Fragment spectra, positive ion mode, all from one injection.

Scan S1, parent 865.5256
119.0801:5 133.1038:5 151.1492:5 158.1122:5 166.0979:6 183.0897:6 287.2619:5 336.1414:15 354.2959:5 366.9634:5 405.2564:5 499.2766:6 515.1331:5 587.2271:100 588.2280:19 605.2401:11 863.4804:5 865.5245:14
Ion formula probably C55H69N4O5+. Another ion of the same compound would help confirm this. RT = 10.9 min

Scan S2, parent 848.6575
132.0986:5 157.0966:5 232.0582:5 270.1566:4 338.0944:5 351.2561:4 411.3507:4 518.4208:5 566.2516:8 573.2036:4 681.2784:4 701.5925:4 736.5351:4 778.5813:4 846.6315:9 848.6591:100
Ion formula probably C48H91NNaO9+. Another ion of the same compound would help confirm this. RT = 10.9 min

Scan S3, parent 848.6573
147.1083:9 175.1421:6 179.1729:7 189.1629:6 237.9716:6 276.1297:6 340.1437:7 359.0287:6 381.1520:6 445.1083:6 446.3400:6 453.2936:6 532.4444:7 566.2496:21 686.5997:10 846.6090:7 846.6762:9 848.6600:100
Ion formula probably C48H91NNaO9+. Another ion of the same compound would help confirm this. RT = 10.9 min

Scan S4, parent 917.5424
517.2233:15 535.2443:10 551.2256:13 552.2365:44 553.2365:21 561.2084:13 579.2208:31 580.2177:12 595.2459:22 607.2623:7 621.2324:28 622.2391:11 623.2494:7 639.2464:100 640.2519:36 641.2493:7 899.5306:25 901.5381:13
Precursor loses H2O to 899.5306. Fragments: 639.2464 C35H35N4O8+, 579.2208 C33H31N4O6+. Ion formula probably C55H73N4O8+. RT = 11.0 min

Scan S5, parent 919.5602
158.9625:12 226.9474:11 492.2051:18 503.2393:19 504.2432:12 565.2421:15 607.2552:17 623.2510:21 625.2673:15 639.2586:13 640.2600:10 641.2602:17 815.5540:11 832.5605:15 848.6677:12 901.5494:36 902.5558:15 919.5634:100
Precursor loses H2O to 901.5494. Formula: undetermined. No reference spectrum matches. RT = 11.0 min

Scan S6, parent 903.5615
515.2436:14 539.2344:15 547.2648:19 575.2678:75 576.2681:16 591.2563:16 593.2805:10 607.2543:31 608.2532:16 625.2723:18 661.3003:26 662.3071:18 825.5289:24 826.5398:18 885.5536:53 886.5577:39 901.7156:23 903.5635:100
Precursor loses H2O to 885.5536. Likely formula C55H74N4O7 ([M+H]+, ion C55H75N4O7+). RT = 11.1 min.
Chance of each structure for C55H74N4O7 [M+H]+: C=Cc1c(C)c2cc3nc(c4c5nc(cc6[nH]c(cc1[nH]2)c(C)c6CC)C(C)=C5C(=O)OC4(O)C(=O)OC)C(CCC(=O)OCC=C(C)CCCC(C)CCCC(C)CCCC(C)C)C3C 14% | C=Cc1c(C)c2cc3nc(c4c5nc(cc6[nH]c(cc1[nH]2)c(C)c6CC)C(C)=C5C1(O)OOC41C(=O)OC)C(CCC(=O)OCC=C(C)CCCC(C)CCCC(C)CCCC(C)C)C3C 4% | something else 82%

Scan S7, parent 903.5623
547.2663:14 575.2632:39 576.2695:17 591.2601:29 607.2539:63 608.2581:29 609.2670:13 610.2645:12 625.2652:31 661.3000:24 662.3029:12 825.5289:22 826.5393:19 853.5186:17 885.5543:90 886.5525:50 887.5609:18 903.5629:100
Precursor loses H2O to 885.5543. Likely formula C55H74N4O7 ([M+H]+, ion C55H75N4O7+). Class: Tetrapyrroles and derivatives. RT = 11.1 min.
Chance of each structure for C55H74N4O7 [M+H]+: C=Cc1c(C)c2cc3nc(c4c5nc(cc6[nH]c(cc1[nH]2)c(C)c6CC)C(C)=C5C(=O)OC4(O)C(=O)OC)C(CCC(=O)OCC=C(C)CCCC(C)CCCC(C)CCCC(C)C)C3C 18% | C=Cc1c(C)c2cc3nc(c4c5[nH]c(cc6nc(cc1[nH]2)C(CO)=C6CC)c(C)c5C(=O)C4(O)C(=O)OC)C(CCC(=O)OCC=C(C)CCCC(C)CCCC(C)CCCC(C)C)C3C (in silico) 3% | something else 79%

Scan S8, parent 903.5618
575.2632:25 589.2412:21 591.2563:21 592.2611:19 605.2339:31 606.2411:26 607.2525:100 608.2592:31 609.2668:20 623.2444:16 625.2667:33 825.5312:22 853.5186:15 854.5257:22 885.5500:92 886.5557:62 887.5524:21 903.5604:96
Precursor loses H2O to 885.5500. Likely formula C55H74N4O7 ([M+H]+, ion C55H75N4O7+). RT = 11.1 min.
Chance of each structure for C55H74N4O7 [M+H]+: C=Cc1c(C)c2cc3nc(c4c5nc(cc6[nH]c(cc1[nH]2)c(C)c6CC)C(C)=C5C(=O)OC4(O)C(=O)OC)C(CCC(=O)OCC=C(C)CCCC(C)CCCC(C)CCCC(C)C)C3C 18% | C=Cc1c(C)c2cc3nc(c4c5[nH]c(cc6nc(cc1[nH]2)C(CO)=C6CC)c(C)c5C(=O)C4(O)C(=O)OC)C(CCC(=O)OCC=C(C)CCCC(C)CCCC(C)CCCC(C)C)C3C (in silico) 3% | something else 79%

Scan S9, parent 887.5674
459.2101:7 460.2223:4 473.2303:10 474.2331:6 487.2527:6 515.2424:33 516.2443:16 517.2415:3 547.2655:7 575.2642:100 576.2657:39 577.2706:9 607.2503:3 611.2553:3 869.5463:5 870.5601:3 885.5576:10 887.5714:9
Main product ions: 575.2642 C35H35N4O4+, 487.2527 C25H35N4O6+, 459.2101 C36H27+. Ion formula probably C55H75N4O6+. RT = 11.1 min

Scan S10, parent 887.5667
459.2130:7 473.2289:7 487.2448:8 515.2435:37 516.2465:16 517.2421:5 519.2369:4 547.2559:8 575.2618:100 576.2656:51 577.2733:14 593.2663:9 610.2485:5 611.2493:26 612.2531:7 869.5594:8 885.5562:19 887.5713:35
Ion formula probably C55H75N4O6+. A better scan would help confirm this. RT = 11.1 min.
Chance of each structure for C55H74N4O6 [M+H]+: Bacteriochlorophyll B, CC=C1c2cc3[nH]c4c(c3C)C(=O)C(C(=O)OC)c4c3nc(cc4[nH]c(cc(n2)C1C)c(C(C)=O)c4C)C(C)C3CCC(=O)OCC=C(C)CCCC(C)CCCC(C)CCCC(C)C 6% | C=Cc1c(C)c2cc3nc(c4c5[nH]c(cc6nc(cc1[nH]2)C(=CO)C6CC)c(C)c5C(=O)C4C(=O)OC)C(CCC(=O)OCC=C(C)CCCC(C)CCCC(C)CCCC(C)C)C3C 5% | C=Cc1c(=CO)c2cc3nc(c4c5nc(cc6[nH]c(cc1[nH]2)c(C)c6CC)=C(C)C5=C(O)C4C(=O)OC)C(CCC(=O)OCC=C(C)CCCC(C)CCCC(C)CCCC(C)C)C3C 4% | C=Cc1c(C)c2cc3nc(c4c5[nH]c(cc6nc(cc1[nH]2)C(CO)=C6CC)c(C)c5C(O)=C4C(=O)OC)C(CCC(=O)OCC=C(C)CCCC(C)CCCC(C)CCCC(C)C)C3C 4% | something else 81%

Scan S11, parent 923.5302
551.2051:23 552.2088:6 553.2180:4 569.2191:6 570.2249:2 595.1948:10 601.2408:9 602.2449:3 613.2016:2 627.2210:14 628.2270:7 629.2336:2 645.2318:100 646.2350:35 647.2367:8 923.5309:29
Ion formula probably C55H72N4NaO7+. A better scan would help confirm this. RT = 11.1 min

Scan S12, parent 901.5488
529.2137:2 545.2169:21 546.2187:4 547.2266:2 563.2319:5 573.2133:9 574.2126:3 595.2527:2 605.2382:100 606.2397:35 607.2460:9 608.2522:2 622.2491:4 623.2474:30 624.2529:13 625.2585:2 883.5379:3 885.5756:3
Fragments: 623.2474 C35H35N4O7+, 605.2382 C35H33N4O6+, 573.2133 C34H29N4O5+, 545.2169 C33H29N4O4+. Likely formula C55H72N4O7 ([M+H]+, ion C55H73N4O7+). Class: Tetrapyrroles and derivatives. RT = 11.1 min.
Chance of each structure for C55H72N4O7 [M+H]+: C=Cc1c(C)c2cc3nc(c4c5[nH]c(cc6nc(cc1[nH]2)C(C=O)=C6CC)c(C)c5C(=O)C4(O)C(=O)OC)C(CCC(=O)OCC=C(C)CCCC(C)CCCC(C)CCCC(C)C)C3C 35% | something else 65%

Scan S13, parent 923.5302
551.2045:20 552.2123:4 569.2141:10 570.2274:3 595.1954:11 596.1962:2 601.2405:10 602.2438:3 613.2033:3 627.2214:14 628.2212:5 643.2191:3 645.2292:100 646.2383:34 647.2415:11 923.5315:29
Ion formula probably C55H72N4NaO7+. A better scan would help confirm this. RT = 11.2 min

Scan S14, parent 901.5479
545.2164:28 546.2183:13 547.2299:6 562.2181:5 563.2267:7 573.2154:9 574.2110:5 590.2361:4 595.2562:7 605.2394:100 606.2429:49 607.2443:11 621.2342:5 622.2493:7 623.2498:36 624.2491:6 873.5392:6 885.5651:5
Likely formula C55H72N4O7 ([M+H]+, ion C55H73N4O7+). Class: Tetrapyrroles and derivatives. RT = 11.2 min.
Chance of each structure for C55H72N4O7 [M+H]+: C=Cc1c(C)c2cc3nc(c4c5[nH]c(cc6nc(cc1[nH]2)C(C=O)=C6CC)c(C)c5C(=O)C4(O)C(=O)OC)C(CCC(=O)OCC=C(C)CCCC(C)CCCC(C)CCCC(C)C)C3C 34% | something else 66%

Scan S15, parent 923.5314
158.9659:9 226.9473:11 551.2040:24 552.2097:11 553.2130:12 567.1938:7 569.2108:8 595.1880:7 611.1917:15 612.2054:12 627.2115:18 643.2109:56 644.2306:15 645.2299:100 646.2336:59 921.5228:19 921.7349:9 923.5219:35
Ion formula probably C55H72N4NaO7+. A better scan would help confirm this. RT = 11.2 min

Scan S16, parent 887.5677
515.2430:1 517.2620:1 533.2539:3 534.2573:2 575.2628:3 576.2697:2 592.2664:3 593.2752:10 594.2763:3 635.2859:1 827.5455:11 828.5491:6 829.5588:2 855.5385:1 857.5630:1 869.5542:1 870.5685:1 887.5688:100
Precursor loses C2H4O2 to 827.5455. Ion formula probably C55H75N4O6+. Class: Tetrapyrroles and derivatives. A better scan would help confirm this. RT = 11.3 min.
Chance of each structure for C55H74N4O6 [M+H]+: Bacteriochlorophyll B, CC=C1c2cc3[nH]c4c(c3C)C(=O)C(C(=O)OC)c4c3nc(cc4[nH]c(cc(n2)C1C)c(C(C)=O)c4C)C(C)C3CCC(=O)OCC=C(C)CCCC(C)CCCC(C)CCCC(C)C 6% | C=Cc1c(C)c2cc3nc(c4c5[nH]c(cc6nc(cc1[nH]2)C(=CO)C6CC)c(C)c5C(=O)C4C(=O)OC)C(CCC(=O)OCC=C(C)CCCC(C)CCCC(C)CCCC(C)C)C3C 5% | C=Cc1c(=CO)c2cc3nc(c4c5nc(cc6[nH]c(cc1[nH]2)c(C)c6CC)=C(C)C5=C(O)C4C(=O)OC)C(CCC(=O)OCC=C(C)CCCC(C)CCCC(C)CCCC(C)C)C3C 4% | C=Cc1c(C)c2cc3nc(c4c5[nH]c(cc6nc(cc1[nH]2)C(CO)=C6CC)c(C)c5C(O)=C4C(=O)OC)C(CCC(=O)OCC=C(C)CCCC(C)CCCC(C)CCCC(C)C)C3C 4% | something else 81%

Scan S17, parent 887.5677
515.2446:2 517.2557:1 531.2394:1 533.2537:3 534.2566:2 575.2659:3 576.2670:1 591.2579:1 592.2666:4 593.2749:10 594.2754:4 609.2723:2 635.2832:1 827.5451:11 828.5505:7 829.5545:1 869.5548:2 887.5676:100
Precursor loses H2O to 869.5548, C2H4O2 to 827.5451. Ion formula probably C55H75N4O6+. A better scan would help confirm this. RT = 11.3 min.
Chance of each structure for C55H74N4O6 [M+H]+: Bacteriochlorophyll B, CC=C1c2cc3[nH]c4c(c3C)C(=O)C(C(=O)OC)c4c3nc(cc4[nH]c(cc(n2)C1C)c(C(C)=O)c4C)C(C)C3CCC(=O)OCC=C(C)CCCC(C)CCCC(C)CCCC(C)C 12% | C=Cc1c(C)c2cc3nc(c4c5[nH]c(cc6nc(cc1[nH]2)C(=O)C6(C)CC)c(C)c5C(=O)C4C(=O)OC)C(CCC(=O)OCC=C(C)CCCC(C)CCCC(C)CCCC(C)C)C3C 4% | something else 84%

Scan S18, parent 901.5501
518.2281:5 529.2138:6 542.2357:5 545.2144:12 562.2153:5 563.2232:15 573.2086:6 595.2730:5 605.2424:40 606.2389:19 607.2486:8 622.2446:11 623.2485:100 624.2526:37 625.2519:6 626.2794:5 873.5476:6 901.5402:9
Tentatively C=CC1=C(C)C2=NC1=CC1=NC(=C(CC)C1=CO)C=c1[nH]c3c(c1C)C(=O)C(O)(C(=O)OC)C=3C1=NC(=C2)C(C)C1CCC(=O)OCC=C(C)CCCC(C)CCCC(C)CCCC(C)C or a related isomer (C55H72N4O7, [M+H]+). RT = 11.3 min.
Chance of each structure for C55H72N4O7 [M+H]+: C=CC1=C(C)C2=NC1=CC1=NC(=C(CC)C1=CO)C=c1[nH]c3c(c1C)C(=O)C(O)(C(=O)OC)C=3C1=NC(=C2)C(C)C1CCC(=O)OCC=C(C)CCCC(C)CCCC(C)CCCC(C)C 56% | something else 44%

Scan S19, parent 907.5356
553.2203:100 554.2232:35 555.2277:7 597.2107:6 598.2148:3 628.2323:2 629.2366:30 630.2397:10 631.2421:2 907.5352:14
Ion formula probably C55H72N4NaO6+. RT = 11.4 min.
Chance of each structure for C55H72N4O6 [M+Na]+: Pheophytin-b, C=Cc1c(C)c2cc3nc(c4c5[nH]c(cc6nc(cc1[nH]2)C(C=O)=C6CC)c(C)c5C(=O)C4C(=O)OC)C(CCC(=O)OCC=C(C)CCCC(C)CCCC(C)CCCC(C)C)C3C 13% | something else 87%

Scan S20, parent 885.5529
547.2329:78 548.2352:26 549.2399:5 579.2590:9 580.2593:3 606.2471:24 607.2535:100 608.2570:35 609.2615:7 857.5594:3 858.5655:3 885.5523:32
Assigned ions: 607.2535 C35H35N4O6+, 579.2590 C34H35N4O5+, 547.2329 C33H31N4O4+. Likely formula C55H72N4O6 ([M+H]+, ion C55H73N4O6+). Class: Tetrapyrroles and derivatives. RT = 11.4 min.
Chance of each structure for C55H72N4O6 [M+H]+: C=CC1=C(C)C2=NC1=CC1=NC(=C(CC)C1=CO)C=c1[nH]c3c(c1C)C(=O)C(C(=O)OC)C=3C1=NC(=C2)C(C)C1CCC(=O)OCC=C(C)CCCC(C)CCCC(C)CCCC(C)C 30% | C=CC1=C(C)C2=NC1=CC1=NC(=CC3=NC4=C(C5=NC(=C2)C(C)C5CCC(=O)OCC=C(C)CCCC(C)CCCC(C)CCCC(C)C)C(O)(C(=O)OC)C(=O)C4=C3C)C(CC)=C1C 7% | C=CC1=C2C=C3N=C(C=c4[nH]c5c(c4C)C(=O)C(C(=O)OC)C=5C4=NC(=CC(=N2)C1=CO)C(C)C4CCC(=O)OCC=C(C)CCCC(C)CCCC(C)CCCC(C)C)C(CC)=C3C 4% | something else 59%

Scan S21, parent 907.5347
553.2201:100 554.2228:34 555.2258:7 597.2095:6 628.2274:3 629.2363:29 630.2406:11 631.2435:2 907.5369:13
Ion formula probably C55H72N4NaO6+. RT = 11.4 min.
Chance of each structure for C55H72N4O6 [M+Na]+: Pheophytin-b, C=Cc1c(C)c2cc3nc(c4c5[nH]c(cc6nc(cc1[nH]2)C(C=O)=C6CC)c(C)c5C(=O)C4C(=O)OC)C(CCC(=O)OCC=C(C)CCCC(C)CCCC(C)CCCC(C)C)C3C 13% | something else 87%

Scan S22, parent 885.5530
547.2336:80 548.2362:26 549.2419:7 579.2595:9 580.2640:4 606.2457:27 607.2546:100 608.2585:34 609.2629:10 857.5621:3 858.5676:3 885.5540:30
Likely formula C55H72N4O6 ([M+H]+, ion C55H73N4O6+). RT = 11.4 min.
Chance of each structure for C55H72N4O6 [M+H]+: C=CC1=C(C)C2=NC1=CC1=NC(=C(CC)C1=CO)C=c1[nH]c3c(c1C)C(=O)C(C(=O)OC)C=3C1=NC(=C2)C(C)C1CCC(=O)OCC=C(C)CCCC(C)CCCC(C)CCCC(C)C 30% | C=CC1=C(C)C2=NC1=CC1=NC(=CC3=NC4=C(C5=NC(=C2)C(C)C5CCC(=O)OCC=C(C)CCCC(C)CCCC(C)CCCC(C)C)C(O)(C(=O)OC)C(=O)C4=C3C)C(CC)=C1C 7% | C=CC1=C2C=C3N=C(C=c4[nH]c5c(c4C)C(=O)C(C(=O)OC)C=5C4=NC(=CC(=N2)C1=CO)C(C)C4CCC(=O)OCC=C(C)CCCC(C)CCCC(C)CCCC(C)C)C(CC)=C3C 4% | something else 59%

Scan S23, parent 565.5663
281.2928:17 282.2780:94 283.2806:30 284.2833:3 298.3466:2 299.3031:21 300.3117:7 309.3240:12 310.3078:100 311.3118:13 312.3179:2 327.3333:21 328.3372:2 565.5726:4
Ion formula C36H73N2O2+; adduct and structure open. A better scan would help confirm this. RT = 11.5 min

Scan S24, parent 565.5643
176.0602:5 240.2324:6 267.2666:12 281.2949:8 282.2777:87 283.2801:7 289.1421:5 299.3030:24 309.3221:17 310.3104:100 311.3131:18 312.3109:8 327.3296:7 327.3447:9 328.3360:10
Likely formula C36H72N2O2 ([M+H]+, ion C36H73N2O2+). A better scan would help confirm this. RT = 11.5 min.
Chance of each structure for C36H72N2O2 [M+H]+: N-[2-(hexadecanoylamino)ethyl]octadecanamide, CCCCCCCCCCCCCCCCCC(=O)NCCNC(=O)CCCCCCCCCCCCCCC 48% | something else 52%

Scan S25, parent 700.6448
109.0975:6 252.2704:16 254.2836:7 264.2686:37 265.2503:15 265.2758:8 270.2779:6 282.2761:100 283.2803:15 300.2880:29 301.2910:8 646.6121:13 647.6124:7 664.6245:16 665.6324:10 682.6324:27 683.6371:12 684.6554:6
Precursor loses H2O to 682.6324, 2 H2O to 664.6245, 3 H2O to 646.6121. Ion formula C42H86NO6+; adduct and structure open. RT = 11.6 min

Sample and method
Source: Atta texana
Instrument: maXis
Sample metadata: setting: fungus garden layer B; method: C18 reversed phase LC, maXis Q-TOF, ESI positive; extract: dichloromethane-methanol (2:1); material: fungus garden
Study: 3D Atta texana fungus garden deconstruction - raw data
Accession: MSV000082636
